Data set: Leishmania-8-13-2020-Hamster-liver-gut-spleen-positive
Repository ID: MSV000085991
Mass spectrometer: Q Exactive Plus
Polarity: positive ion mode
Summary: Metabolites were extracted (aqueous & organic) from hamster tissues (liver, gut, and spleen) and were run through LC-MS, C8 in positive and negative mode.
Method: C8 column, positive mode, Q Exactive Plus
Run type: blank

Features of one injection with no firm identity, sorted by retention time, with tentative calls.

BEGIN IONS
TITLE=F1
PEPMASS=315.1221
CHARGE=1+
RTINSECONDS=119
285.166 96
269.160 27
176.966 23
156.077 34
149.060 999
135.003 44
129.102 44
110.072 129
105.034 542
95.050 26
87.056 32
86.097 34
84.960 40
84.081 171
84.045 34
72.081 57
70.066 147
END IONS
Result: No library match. No confident formula. Fragments with one fitting formula: 110.072 C5H8N3+, 84.081 C5H10N+, 72.081 C4H10N+, 70.066 C4H8N+. Possible markers: 84.081 (lysine or pipecolate immonium).

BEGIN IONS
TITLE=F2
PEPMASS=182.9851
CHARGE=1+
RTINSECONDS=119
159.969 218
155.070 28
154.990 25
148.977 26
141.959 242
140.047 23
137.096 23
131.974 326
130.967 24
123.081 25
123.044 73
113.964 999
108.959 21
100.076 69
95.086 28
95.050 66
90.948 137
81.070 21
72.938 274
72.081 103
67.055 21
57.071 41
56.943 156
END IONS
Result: Likely inorganic or metal-containing ion.

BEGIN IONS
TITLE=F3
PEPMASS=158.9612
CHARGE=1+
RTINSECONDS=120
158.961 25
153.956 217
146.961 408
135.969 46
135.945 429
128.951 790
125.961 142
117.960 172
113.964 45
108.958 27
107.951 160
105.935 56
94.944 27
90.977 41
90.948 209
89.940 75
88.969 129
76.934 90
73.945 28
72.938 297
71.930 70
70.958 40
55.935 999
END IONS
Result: Likely inorganic or metal-containing ion.

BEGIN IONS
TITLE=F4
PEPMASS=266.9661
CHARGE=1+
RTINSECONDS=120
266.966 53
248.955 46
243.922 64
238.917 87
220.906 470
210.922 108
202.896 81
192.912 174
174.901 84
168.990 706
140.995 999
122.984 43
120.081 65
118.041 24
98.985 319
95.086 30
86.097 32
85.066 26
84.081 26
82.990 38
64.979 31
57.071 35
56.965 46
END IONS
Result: Ion formula probably C3H9O10P2+. This ion alone may not settle the call.
Assigned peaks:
  98.985: H4O4P+
  122.984: C2H4O4P+
  140.995: C2H6O5P+
  168.990: C3H6O6P+
  266.966: precursor

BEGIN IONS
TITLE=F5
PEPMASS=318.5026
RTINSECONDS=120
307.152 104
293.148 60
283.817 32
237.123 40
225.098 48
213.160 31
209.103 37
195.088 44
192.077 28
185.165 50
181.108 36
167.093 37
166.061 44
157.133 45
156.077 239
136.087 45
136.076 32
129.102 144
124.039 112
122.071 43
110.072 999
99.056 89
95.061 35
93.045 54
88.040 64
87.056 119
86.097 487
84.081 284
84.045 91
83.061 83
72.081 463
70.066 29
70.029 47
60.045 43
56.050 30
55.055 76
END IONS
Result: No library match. No confident formula. Fragments with one fitting formula: 110.072 C5H8N3+, 99.056 C4H7N2O+, 93.045 C5H5N2+, 88.040 C3H6NO2+, 87.056 C3H7N2O+, 86.097 C5H12N+, 84.081 C5H10N+, 84.045 C4H6NO+, 83.061 C4H7N2+, 72.081 C4H10N+, 55.055 C4H7+. Possible markers: 110.072 (histidine immonium), 86.097 (leucine or isoleucine immonium), 84.081 (lysine or pipecolate immonium).

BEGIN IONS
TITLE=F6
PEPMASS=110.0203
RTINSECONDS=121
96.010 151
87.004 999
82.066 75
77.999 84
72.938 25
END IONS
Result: Likely magnesium adduct ion: MgC2H4N3O+. This scan alone may not settle the call.

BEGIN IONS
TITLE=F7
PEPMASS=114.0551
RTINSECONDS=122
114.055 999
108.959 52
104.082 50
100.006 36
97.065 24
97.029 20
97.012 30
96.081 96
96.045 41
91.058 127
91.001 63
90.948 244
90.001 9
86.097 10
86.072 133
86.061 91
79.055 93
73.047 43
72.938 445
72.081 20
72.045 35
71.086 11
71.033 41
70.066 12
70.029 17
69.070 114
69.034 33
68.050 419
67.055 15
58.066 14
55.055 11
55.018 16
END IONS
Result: Likely formula C5H7NO2 ([M+H]+, ion C5H8NO2+).

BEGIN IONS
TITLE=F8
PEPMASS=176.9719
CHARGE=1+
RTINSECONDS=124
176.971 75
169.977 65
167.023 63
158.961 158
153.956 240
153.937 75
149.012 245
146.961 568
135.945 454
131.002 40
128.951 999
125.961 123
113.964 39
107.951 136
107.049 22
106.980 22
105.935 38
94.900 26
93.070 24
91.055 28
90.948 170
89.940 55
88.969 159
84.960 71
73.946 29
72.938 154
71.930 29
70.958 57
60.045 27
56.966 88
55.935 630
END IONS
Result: Likely inorganic or metal-containing ion.

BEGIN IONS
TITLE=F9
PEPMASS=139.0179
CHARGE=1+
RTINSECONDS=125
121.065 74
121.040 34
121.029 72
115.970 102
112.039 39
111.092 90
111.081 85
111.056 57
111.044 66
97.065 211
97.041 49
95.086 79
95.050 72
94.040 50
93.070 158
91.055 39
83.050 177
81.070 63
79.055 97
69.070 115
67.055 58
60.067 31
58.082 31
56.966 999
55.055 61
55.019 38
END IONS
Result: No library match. No confident formula. Fragments with one fitting formula: 55.055 C4H7+.

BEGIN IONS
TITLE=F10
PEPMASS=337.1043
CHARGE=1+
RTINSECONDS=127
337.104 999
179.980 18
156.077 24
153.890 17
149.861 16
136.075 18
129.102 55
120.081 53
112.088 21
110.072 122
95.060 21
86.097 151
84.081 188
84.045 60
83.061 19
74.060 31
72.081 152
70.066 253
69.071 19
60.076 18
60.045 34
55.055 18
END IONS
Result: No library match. No confident formula. Fragments with one fitting formula: 156.077 C6H10N3O2+, 120.081 C8H10N+, 110.072 C5H8N3+, 95.060 C5H7N2+, 86.097 C5H12N+, 84.081 C5H10N+, 84.045 C4H6NO+, 83.061 C4H7N2+, 74.060 C3H8NO+, 72.081 C4H10N+, 70.066 C4H8N+, 69.071 C5H9+, 60.045 C2H6NO+, 55.055 C4H7+. Possible markers: 120.081 (phenylalanine immonium), 110.072 (histidine immonium), 86.097 (leucine or isoleucine immonium).

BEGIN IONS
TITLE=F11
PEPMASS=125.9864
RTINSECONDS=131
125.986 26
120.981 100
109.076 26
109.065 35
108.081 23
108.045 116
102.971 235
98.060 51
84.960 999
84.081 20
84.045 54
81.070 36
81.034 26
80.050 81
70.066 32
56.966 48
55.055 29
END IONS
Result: Likely calcium adduct ion: CaC3H4NO2+.

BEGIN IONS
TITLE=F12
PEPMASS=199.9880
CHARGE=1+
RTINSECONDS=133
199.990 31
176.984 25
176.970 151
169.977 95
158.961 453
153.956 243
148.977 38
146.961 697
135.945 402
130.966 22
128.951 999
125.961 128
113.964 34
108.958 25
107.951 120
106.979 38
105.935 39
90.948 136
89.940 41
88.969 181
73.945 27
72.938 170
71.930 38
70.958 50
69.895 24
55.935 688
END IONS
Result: Likely inorganic or metal-containing ion.

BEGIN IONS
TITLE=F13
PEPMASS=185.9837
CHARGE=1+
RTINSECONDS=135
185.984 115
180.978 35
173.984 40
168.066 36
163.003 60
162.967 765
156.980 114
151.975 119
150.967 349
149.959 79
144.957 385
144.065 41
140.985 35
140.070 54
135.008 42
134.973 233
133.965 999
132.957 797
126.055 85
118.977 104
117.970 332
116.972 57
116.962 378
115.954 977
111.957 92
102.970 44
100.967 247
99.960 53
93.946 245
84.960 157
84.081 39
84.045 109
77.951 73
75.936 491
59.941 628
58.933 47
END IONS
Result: Likely inorganic or metal-containing ion.

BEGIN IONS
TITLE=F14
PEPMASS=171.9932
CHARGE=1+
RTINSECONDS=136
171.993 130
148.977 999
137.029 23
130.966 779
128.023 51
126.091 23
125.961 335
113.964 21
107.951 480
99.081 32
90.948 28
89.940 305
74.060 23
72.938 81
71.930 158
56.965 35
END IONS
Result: Likely inorganic or metal-containing ion.

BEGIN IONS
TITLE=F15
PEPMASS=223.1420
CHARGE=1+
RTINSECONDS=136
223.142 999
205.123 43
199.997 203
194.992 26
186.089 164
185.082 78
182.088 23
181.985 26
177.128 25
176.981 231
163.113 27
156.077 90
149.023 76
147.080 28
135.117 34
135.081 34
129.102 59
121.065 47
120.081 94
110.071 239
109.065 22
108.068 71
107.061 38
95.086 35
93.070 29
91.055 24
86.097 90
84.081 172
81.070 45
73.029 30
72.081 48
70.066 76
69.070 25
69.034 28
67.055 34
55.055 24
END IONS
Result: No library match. No confident formula. Fragments with one fitting formula: 129.102 C6H13N2O+, 95.086 C7H11+, 86.097 C5H12N+, 84.081 C5H10N+, 81.070 C6H9+, 73.029 C3H5O2+, 72.081 C4H10N+, 70.066 C4H8N+, 69.070 C5H9+, 69.034 C4H5O+, 67.055 C5H7+, 55.055 C4H7+. Possible markers: 86.097 (leucine or isoleucine immonium), 84.081 (lysine or pipecolate immonium), 70.066 (proline immonium).

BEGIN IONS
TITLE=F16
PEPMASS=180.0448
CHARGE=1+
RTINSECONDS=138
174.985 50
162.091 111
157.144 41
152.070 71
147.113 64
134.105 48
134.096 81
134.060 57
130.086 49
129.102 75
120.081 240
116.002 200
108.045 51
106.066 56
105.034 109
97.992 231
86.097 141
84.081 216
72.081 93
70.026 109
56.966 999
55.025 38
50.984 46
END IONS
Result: Likely calcium adduct ion: CaC6H10N3O+. This scan alone may not settle the call.
